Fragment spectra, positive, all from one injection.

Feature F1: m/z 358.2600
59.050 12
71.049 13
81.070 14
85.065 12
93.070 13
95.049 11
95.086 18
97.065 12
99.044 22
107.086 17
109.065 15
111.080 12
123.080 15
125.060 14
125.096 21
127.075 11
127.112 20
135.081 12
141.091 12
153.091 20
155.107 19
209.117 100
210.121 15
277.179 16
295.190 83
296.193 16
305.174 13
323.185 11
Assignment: Ion C19H36NO5+, likely [M+NH4]+ of C19H32O5; structure open. This scan alone may not settle the call. It comes off at 2.8 min.
Peak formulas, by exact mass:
  295.190 = C17H27O4+ (C2H9NO lost)
  277.179 = C17H25O3+ (C2H11NO2 lost)
  155.107 = C9H15O2+
  153.091 = C9H13O2+
  141.091 = C8H13O2+
  135.081 = C9H11O+
  127.112 = C8H15O+
  127.075 = C7H11O2+
  125.060 = C7H9O2+
  111.080 = C7H11O+
  109.065 = C7H9O+
  107.086 = C8H11+
  99.044 = C5H7O2+
  97.065 = C6H9O+
  95.086 = C7H11+
  95.049 = C6H7O+
  93.070 = C7H9+
  85.065 = C5H9O+
  81.070 = C6H9+
  71.049 = C4H7O+
  59.050 = C3H7O+

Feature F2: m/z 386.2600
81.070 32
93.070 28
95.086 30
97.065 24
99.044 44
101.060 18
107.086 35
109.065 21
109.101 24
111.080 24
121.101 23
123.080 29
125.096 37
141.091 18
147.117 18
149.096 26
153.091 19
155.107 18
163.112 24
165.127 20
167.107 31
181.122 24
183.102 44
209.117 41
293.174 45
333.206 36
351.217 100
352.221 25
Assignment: By mass alone: 147.117 C11H15+, 109.101 C8H13+, 107.086 C8H11+, 95.086 C7H11+, 93.070 C7H9+, 81.070 C6H9+. Formula: undetermined. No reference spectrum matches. It comes off at 2.9 min.

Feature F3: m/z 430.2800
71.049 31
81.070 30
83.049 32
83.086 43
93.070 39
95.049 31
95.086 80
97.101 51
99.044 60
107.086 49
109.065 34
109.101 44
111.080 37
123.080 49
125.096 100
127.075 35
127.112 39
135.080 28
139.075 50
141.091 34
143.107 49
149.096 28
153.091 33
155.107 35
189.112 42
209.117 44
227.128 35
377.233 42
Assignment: Ion C22H40NO7+, likely [M+NH4]+ of C22H36O7; structure open. It comes off at 2.8 min.
Peak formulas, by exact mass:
  377.233 = C22H33O5+ (2 H2O + NH3 lost)
  227.128 = C12H19O4+
  209.117 = C12H17O3+
  189.112 = C9H17O4+
  155.107 = C9H15O2+
  153.091 = C9H13O2+
  149.096 = C10H13O+
  143.107 = C8H15O2+
  141.091 = C8H13O2+
  139.075 = C8H11O2+
  135.080 = C9H11O+
  127.112 = C8H15O+
  127.075 = C7H11O2+
  111.080 = C7H11O+
  109.101 = C8H13+
  109.065 = C7H9O+
  107.086 = C8H11+
  99.044 = C5H7O2+
  97.101 = C7H13+
  95.086 = C7H11+
  95.049 = C6H7O+
  93.070 = C7H9+
  83.086 = C6H11+
  83.049 = C5H7O+
  81.070 = C6H9+
  71.049 = C4H7O+

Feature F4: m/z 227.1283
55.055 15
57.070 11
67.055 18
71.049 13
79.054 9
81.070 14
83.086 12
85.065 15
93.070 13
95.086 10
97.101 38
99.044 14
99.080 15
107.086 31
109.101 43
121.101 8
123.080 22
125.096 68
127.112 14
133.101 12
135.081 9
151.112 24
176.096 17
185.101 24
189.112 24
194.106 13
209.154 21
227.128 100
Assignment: Ion C12H19O4+, likely [M+H]+ of C12H18O4; structure open. It comes off at 2.9 min.
Peak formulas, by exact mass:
  227.128 = precursor
  189.112 = C9H17O4+ (C3H2 lost)
  151.112 = C10H15O+ (C2H4O3 lost)
  135.081 = C9H11O+ (C3H8O3 lost)
  133.101 = C10H13+ (C2H6O4 lost)
  127.112 = C8H15O+ (C4H4O3 lost)
  109.101 = C8H13+ (C4H6O4 lost)
  107.086 = C8H11+ (C4H8O4 lost)
  99.080 = C6H11O+ (C6H8O3 lost)
  99.044 = C5H7O2+ (C7H12O2 lost)
  97.101 = C7H13+ (C5H6O4 lost)
  95.086 = C7H11+ (C5H8O4 lost)
  93.070 = C7H9+ (C5H10O4 lost)
  85.065 = C5H9O+ (C7H10O3 lost)
  83.086 = C6H11+ (C6H8O4 lost)
  81.070 = C6H9+ (C6H10O4 lost)
  79.054 = C6H7+ (C6H12O4 lost)
  71.049 = C4H7O+ (C8H12O3 lost)
  67.055 = C5H7+ (C7H12O4 lost)
  57.070 = C4H9+ (C8H10O4 lost)
  55.055 = C4H7+ (C8H12O4 lost)

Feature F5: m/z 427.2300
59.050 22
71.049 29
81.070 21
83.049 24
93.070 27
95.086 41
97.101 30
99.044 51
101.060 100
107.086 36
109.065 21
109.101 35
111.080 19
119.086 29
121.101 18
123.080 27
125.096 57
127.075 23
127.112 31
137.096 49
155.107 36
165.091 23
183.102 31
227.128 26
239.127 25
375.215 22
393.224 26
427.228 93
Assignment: Tentative composition C20H36NaO8+. This ion alone may not settle the call. It comes off at 3.2 min.
Peak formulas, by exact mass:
  427.228 = precursor
  239.127 = C13H19O4+ (C7H17NaO4 lost)
  227.128 = C12H19O4+
  183.102 = C10H15O3+
  165.091 = C10H13O2+
  155.107 = C9H15O2+
  137.096 = C9H13O+
  127.112 = C8H15O+
  127.075 = C7H11O2+
  119.086 = C9H11+
  111.080 = C7H11O+
  109.101 = C8H13+
  109.065 = C7H9O+
  107.086 = C8H11+
  101.060 = C5H9O2+
  99.044 = C5H7O2+
  97.101 = C7H13+
  95.086 = C7H11+
  93.070 = C7H9+
  83.049 = C5H7O+
  81.070 = C6H9+
  71.049 = C4H7O+
  59.050 = C3H7O+

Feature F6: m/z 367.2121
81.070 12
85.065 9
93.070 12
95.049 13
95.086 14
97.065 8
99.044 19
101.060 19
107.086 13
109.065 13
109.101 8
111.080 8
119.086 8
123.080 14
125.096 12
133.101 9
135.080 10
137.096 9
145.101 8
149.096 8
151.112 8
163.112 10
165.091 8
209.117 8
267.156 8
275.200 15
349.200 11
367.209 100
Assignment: Tentative composition C20H31O6+. It comes off at 3.0 min.
Peak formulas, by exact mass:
  367.209 = precursor
  349.200 = C20H29O5+ (H2O lost)
  275.200 = C18H27O2+ (C2H4O4 lost)
  209.117 = C12H17O3+ (C8H14O3 lost)
  165.091 = C10H13O2+
  163.112 = C11H15O+
  151.112 = C10H15O+
  149.096 = C10H13O+
  145.101 = C11H13+
  137.096 = C9H13O+
  135.080 = C9H11O+
  133.101 = C10H13+
  119.086 = C9H11+
  111.080 = C7H11O+
  109.101 = C8H13+
  109.065 = C7H9O+
  107.086 = C8H11+
  101.060 = C5H9O2+
  99.044 = C5H7O2+
  97.065 = C6H9O+
  95.086 = C7H11+
  95.049 = C6H7O+
  93.070 = C7H9+
  85.065 = C5H9O+
  81.070 = C6H9+

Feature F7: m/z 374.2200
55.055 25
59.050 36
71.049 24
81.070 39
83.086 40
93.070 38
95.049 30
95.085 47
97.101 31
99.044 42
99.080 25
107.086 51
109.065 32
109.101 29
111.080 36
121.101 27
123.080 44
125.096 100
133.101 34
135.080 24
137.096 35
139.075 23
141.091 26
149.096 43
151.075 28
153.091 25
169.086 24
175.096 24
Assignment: Tentative composition C18H32NO7+. This scan alone may not settle the call. It comes off at 3.0 min.
Peak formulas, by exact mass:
  175.096 = C8H15O4+ (C10H17NO3 lost)
  169.086 = C9H13O3+
  153.091 = C9H13O2+
  151.075 = C9H11O2+
  149.096 = C10H13O+
  141.091 = C8H13O2+
  139.075 = C8H11O2+
  137.096 = C9H13O+
  135.080 = C9H11O+
  133.101 = C10H13+
  111.080 = C7H11O+
  109.101 = C8H13+
  109.065 = C7H9O+
  107.086 = C8H11+
  99.080 = C6H11O+
  99.044 = C5H7O2+
  97.101 = C7H13+
  95.085 = C7H11+
  95.049 = C6H7O+
  93.070 = C7H9+
  83.086 = C6H11+
  81.070 = C6H9+
  71.049 = C4H7O+
  59.050 = C3H7O+
  55.055 = C4H7+

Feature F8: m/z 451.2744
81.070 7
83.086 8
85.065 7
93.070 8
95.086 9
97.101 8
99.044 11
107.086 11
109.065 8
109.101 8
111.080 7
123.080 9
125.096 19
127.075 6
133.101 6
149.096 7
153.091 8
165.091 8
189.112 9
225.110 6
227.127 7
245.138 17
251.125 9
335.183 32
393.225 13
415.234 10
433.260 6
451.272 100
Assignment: Tentative composition C21H40NO9+. What was isolated is the M+1 isotope of that ion. It comes off at 2.9 min.

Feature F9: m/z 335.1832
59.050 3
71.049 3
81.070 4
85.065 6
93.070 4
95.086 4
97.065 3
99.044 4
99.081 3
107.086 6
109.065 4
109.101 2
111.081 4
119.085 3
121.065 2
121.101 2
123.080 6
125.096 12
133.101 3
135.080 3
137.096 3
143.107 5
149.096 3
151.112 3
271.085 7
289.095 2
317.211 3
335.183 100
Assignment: Tentative composition C17H28NaO5+. This scan alone may not settle the call. It comes off at 2.8 min.
Candidates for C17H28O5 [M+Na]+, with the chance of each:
  Arteether, CCOC1OC2OC3(C)CCC4C(C)CCC(C1C)C24OO3: 6%
  C=CCC1(C)C2OC(C)(C)OC2OC1(C)C1COC(C)(C)O1: 4%
  something else: 90%
Peak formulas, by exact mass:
  335.183 = precursor
  151.112 = C10H15O+ (C7H13NaO4 lost)
  149.096 = C10H13O+ (C7H15NaO4 lost)
  143.107 = C8H15O2+ (C9H13NaO3 lost)
  137.096 = C9H13O+ (C8H15NaO4 lost)
  135.080 = C9H11O+
  133.101 = C10H13+
  121.065 = C8H9O+
  119.085 = C9H11+
  111.081 = C7H11O+
  109.101 = C8H13+
  109.065 = C7H9O+
  107.086 = C8H11+
  99.081 = C6H11O+
  99.044 = C5H7O2+
  97.065 = C6H9O+
  95.086 = C7H11+
  93.070 = C7H9+
  85.065 = C5H9O+
  81.070 = C6H9+
  71.049 = C4H7O+
  59.050 = C3H7O+

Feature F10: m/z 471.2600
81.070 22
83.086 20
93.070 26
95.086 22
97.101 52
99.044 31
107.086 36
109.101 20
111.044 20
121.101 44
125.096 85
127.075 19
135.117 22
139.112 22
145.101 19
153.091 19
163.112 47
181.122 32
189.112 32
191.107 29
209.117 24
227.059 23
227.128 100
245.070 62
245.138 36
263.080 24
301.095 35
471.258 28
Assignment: Tentative composition C24H39O9+. It comes off at 3.1 min.
Peak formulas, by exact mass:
  471.258 = precursor
  245.138 = C12H21O5+
  227.128 = C12H19O4+
  209.117 = C12H17O3+
  191.107 = C12H15O2+
  189.112 = C9H17O4+
  181.122 = C11H17O2+
  163.112 = C11H15O+
  153.091 = C9H13O2+
  145.101 = C11H13+
  139.112 = C9H15O+
  135.117 = C10H15+
  127.075 = C7H11O2+
  111.044 = C6H7O2+
  109.101 = C8H13+
  107.086 = C8H11+
  99.044 = C5H7O2+
  97.101 = C7H13+
  95.086 = C7H11+
  93.070 = C7H9+
  83.086 = C6H11+
  81.070 = C6H9+

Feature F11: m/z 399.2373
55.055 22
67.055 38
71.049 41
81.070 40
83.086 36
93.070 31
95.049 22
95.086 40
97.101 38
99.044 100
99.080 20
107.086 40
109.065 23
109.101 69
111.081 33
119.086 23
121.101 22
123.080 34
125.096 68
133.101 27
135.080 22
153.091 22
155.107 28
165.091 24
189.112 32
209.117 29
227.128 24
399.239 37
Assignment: Tentative composition C21H35O7+. It comes off at 3.2 min.
Peak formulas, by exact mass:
  399.239 = precursor
  227.128 = C12H19O4+ (C9H16O3 lost)
  209.117 = C12H17O3+ (C9H18O4 lost)
  189.112 = C9H17O4+
  165.091 = C10H13O2+
  155.107 = C9H15O2+
  153.091 = C9H13O2+
  135.080 = C9H11O+
  133.101 = C10H13+
  119.086 = C9H11+
  111.081 = C7H11O+
  109.101 = C8H13+
  109.065 = C7H9O+
  107.086 = C8H11+
  99.080 = C6H11O+
  99.044 = C5H7O2+
  97.101 = C7H13+
  95.086 = C7H11+
  95.049 = C6H7O+
  93.070 = C7H9+
  83.086 = C6H11+
  81.070 = C6H9+
  71.049 = C4H7O+
  67.055 = C5H7+
  55.055 = C4H7+

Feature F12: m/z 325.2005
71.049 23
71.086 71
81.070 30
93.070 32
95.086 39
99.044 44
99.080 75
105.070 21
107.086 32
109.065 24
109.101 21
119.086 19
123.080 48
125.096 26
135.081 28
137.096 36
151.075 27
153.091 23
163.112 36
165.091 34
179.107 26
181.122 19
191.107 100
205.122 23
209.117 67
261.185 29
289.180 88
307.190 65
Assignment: Tentatively the lipid FA 18:4;O3 (C18H28O5, [M+H]+). It comes off at 3.4 min.
Peak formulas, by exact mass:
  307.190 = C18H27O4+ (H2O lost)
  289.180 = C18H25O3+ (2 H2O lost)
  261.185 = C17H25O2+ (CH2O2 + H2O lost)
  209.117 = C12H17O3+ (C6H12O2 lost)
  205.122 = C13H17O2+ (C5H12O3 lost)
  191.107 = C12H15O2+ (C6H14O3 lost)
  181.122 = C11H17O2+ (C7H12O3 lost)
  179.107 = C11H15O2+ (C7H14O3 lost)
  165.091 = C10H13O2+ (C8H16O3 lost)
  163.112 = C11H15O+ (C7H14O4 lost)
  153.091 = C9H13O2+ (C9H16O3 lost)
  151.075 = C9H11O2+ (C9H18O3 lost)
  137.096 = C9H13O+ (C9H16O4 lost)
  135.081 = C9H11O+ (C9H18O4 lost)
  119.086 = C9H11+
  109.101 = C8H13+
  109.065 = C7H9O+
  107.086 = C8H11+
  105.070 = C8H9+
  99.080 = C6H11O+
  99.044 = C5H7O2+
  95.086 = C7H11+
  93.070 = C7H9+
  81.070 = C6H9+
  71.086 = C5H11+
  71.049 = C4H7O+

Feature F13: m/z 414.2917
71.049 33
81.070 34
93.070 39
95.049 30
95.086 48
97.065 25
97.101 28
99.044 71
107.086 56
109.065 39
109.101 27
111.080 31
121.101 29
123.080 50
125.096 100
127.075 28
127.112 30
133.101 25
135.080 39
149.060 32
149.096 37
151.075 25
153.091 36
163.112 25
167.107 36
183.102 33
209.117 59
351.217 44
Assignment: By mass alone: 133.101 C10H13+, 109.101 C8H13+, 107.086 C8H11+, 97.101 C7H13+, 95.086 C7H11+, 93.070 C7H9+, 81.070 C6H9+. Formula: undetermined. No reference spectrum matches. It comes off at 2.9 min.

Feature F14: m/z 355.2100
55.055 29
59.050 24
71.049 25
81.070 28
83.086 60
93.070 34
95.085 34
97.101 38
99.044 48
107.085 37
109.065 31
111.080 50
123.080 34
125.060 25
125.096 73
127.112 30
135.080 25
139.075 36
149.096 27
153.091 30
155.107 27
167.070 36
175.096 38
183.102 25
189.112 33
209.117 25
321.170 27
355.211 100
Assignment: Tentative composition C19H31O6+. It comes off at 2.8 min.
Peak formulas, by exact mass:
  355.211 = precursor
  321.170 = C18H25O5+ (CH6O lost)
  209.117 = C12H17O3+ (C7H14O3 lost)
  189.112 = C9H17O4+ (C10H14O2 lost)
  183.102 = C10H15O3+ (C9H16O3 lost)
  175.096 = C8H15O4+ (C11H16O2 lost)
  167.070 = C9H11O3+ (C10H20O3 lost)
  155.107 = C9H15O2+
  153.091 = C9H13O2+
  149.096 = C10H13O+
  139.075 = C8H11O2+
  135.080 = C9H11O+
  127.112 = C8H15O+
  125.060 = C7H9O2+
  111.080 = C7H11O+
  109.065 = C7H9O+
  107.085 = C8H11+
  99.044 = C5H7O2+
  97.101 = C7H13+
  95.085 = C7H11+
  93.070 = C7H9+
  83.086 = C6H11+
  81.070 = C6H9+
  71.049 = C4H7O+
  59.050 = C3H7O+
  55.055 = C4H7+

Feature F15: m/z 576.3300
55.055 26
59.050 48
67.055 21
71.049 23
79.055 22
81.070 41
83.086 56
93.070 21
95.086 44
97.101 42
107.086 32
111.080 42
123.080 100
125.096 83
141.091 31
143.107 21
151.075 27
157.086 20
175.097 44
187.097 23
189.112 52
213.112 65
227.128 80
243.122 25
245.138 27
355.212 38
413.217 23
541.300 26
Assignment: By mass alone: 107.086 C8H11+, 97.101 C7H13+, 95.086 C7H11+, 93.070 C7H9+, 83.086 C6H11+, 81.070 C6H9+, 79.055 C6H7+, 67.055 C5H7+, 59.050 C3H7O+, 55.055 C4H7+. Candidate ion formulas, none certain: C28H51NO9P+ 0.30; C35H46NO6+ 0.11. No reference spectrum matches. It comes off at 3.4 min.

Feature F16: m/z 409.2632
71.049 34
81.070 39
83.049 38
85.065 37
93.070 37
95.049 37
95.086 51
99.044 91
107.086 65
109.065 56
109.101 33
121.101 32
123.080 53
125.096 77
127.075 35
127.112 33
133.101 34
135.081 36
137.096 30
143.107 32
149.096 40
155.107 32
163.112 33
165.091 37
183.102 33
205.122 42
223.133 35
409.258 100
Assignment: By mass alone: 133.101 C10H13+, 109.101 C8H13+, 107.086 C8H11+, 95.086 C7H11+, 93.070 C7H9+, 81.070 C6H9+. Candidate ion formulas, none certain: C20H41O6S+ 0.37. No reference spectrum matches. It comes off at 3.1 min.

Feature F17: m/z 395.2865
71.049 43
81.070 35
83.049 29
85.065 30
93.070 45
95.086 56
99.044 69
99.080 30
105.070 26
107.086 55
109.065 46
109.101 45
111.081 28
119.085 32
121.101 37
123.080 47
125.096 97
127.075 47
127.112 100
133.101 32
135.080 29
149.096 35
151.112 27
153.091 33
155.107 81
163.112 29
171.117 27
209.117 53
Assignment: By mass alone: 171.117 C13H15+, 133.101 C10H13+, 119.085 C9H11+, 109.101 C8H13+, 107.086 C8H11+, 105.070 C8H9+, 95.086 C7H11+, 93.070 C7H9+, 81.070 C6H9+. Formula: undetermined. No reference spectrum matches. It comes off at 3.0 min.

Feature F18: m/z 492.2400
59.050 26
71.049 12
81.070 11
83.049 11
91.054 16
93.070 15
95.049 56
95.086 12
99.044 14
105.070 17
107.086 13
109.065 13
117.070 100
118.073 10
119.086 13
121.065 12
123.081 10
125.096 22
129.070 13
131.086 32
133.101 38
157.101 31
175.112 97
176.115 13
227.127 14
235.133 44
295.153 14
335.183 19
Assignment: Ion C22H38NO11+, likely [M+NH4]+ of C22H34O11; structure open. This scan alone may not settle the call. It comes off at 3.1 min.
Peak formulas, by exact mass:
  295.153 = C16H23O5+ (C6H15NO6 lost)
  235.133 = C14H19O3+
  227.127 = C12H19O4+
  175.112 = C12H15O+
  157.101 = C12H13+
  133.101 = C10H13+
  131.086 = C10H11+
  129.070 = C10H9+
  121.065 = C8H9O+
  119.086 = C9H11+
  117.070 = C9H9+
  109.065 = C7H9O+
  107.086 = C8H11+
  105.070 = C8H9+
  99.044 = C5H7O2+
  95.086 = C7H11+
  95.049 = C6H7O+
  93.070 = C7H9+
  91.054 = C7H7+
  83.049 = C5H7O+
  81.070 = C6H9+
  71.049 = C4H7O+
  59.050 = C3H7O+

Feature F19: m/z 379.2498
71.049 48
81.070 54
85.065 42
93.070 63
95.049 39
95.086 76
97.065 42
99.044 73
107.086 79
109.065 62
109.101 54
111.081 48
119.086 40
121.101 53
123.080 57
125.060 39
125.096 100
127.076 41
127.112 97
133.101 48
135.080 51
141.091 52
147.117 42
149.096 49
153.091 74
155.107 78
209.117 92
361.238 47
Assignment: Ion C22H35O5+, likely [M+H]+ of C22H34O5; structure open. It comes off at 3.1 min.
Peak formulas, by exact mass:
  361.238 = C22H33O4+ (H2O lost)
  209.117 = C12H17O3+ (C10H18O2 lost)
  155.107 = C9H15O2+
  153.091 = C9H13O2+
  149.096 = C10H13O+
  147.117 = C11H15+
  141.091 = C8H13O2+
  135.080 = C9H11O+
  133.101 = C10H13+
  127.112 = C8H15O+
  127.076 = C7H11O2+
  125.060 = C7H9O2+
  119.086 = C9H11+
  111.081 = C7H11O+
  109.101 = C8H13+
  109.065 = C7H9O+
  107.086 = C8H11+
  99.044 = C5H7O2+
  97.065 = C6H9O+
  95.086 = C7H11+
  95.049 = C6H7O+
  93.070 = C7H9+
  85.065 = C5H9O+
  81.070 = C6H9+
  71.049 = C4H7O+

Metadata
Species: Homo sapiens
Mass spectrometer: Q Exactive
Run details: extract: ethanol-water (9:1); method: C18 reverse phase, positive ESI, Q Exactive; time: day 7; material: arm skin swab
Repository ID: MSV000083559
